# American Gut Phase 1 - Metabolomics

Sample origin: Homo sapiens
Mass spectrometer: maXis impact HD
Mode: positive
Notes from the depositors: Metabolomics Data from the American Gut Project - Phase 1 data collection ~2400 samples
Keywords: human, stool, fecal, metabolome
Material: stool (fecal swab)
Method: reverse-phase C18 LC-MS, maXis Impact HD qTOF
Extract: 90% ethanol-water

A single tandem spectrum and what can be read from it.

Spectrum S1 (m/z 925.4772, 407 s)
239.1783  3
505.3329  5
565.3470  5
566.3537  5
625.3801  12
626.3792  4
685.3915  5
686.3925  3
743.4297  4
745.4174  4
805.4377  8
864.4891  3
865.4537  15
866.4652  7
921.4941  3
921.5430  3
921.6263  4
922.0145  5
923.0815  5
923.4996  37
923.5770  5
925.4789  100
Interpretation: Tentative composition C45H74NaO18+. A better scan would help confirm this. (p = 0.81).
Peak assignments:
  925.4789 precursor
  866.4652 C45H70O16+•
  865.4537 C43H70NaO16+ (loss of C2H4O2)
  805.4377 C43H65O14+
  743.4297 C40H64NaO11+
  685.3915 C37H58NaO10+
  625.3801 C30H57O13+
  566.3537 C33H51NaO6+•
  565.3470 C33H50NaO6+
  505.3329 C24H50NaO9+
  239.1783 C18H23+
